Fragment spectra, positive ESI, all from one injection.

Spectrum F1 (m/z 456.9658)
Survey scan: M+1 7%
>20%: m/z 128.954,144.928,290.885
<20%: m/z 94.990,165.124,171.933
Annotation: Reads as inorganic or metal-containing ion. A better scan would help confirm this. RT 452 s. Collision energy 35.

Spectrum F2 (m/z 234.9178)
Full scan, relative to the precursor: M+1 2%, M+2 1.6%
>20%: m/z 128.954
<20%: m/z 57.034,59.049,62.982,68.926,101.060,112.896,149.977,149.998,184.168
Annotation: Reads as inorganic or metal-containing ion. RT 453 s. Collision energy 35.

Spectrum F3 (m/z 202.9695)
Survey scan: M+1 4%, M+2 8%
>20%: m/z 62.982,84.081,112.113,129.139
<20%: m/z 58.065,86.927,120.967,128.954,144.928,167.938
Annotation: Reads as salt cluster ion (C4H6O4Na2K+). A better scan would help confirm this. RT 453 s. Collision energy 35.

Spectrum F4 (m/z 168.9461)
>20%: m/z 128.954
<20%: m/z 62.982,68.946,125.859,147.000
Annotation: Reads as inorganic or metal-containing ion. RT 454 s. Collision energy 35.

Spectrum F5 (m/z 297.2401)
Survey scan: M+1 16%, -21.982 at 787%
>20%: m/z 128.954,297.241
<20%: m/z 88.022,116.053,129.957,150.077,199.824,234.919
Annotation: Ion formula C16H34NaO3+; adduct and structure open. Another ion of the same compound would help confirm this. RT 454 s. Collision energy 35.

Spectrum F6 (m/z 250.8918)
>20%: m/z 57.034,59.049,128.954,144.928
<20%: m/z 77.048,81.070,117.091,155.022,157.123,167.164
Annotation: No formula scored well. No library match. The spectrum may be mixed. RT 454 s. Collision energy 35.

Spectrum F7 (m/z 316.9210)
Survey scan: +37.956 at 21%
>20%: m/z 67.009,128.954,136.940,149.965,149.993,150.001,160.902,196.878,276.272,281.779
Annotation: Reads as inorganic or metal-containing ion. RT 455 s. Collision energy 35.

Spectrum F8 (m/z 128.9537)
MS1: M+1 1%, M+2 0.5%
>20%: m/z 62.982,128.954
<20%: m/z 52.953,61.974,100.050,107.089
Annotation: Reads as inorganic or metal-containing ion. RT 455 s. Collision energy 35.

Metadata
Sample origin: Vibrio cholerae
Instrument: Thermo Fusion Orbitrap
Material: bacterial cells
Strain: N16961 background
Method: hilic pos
Title: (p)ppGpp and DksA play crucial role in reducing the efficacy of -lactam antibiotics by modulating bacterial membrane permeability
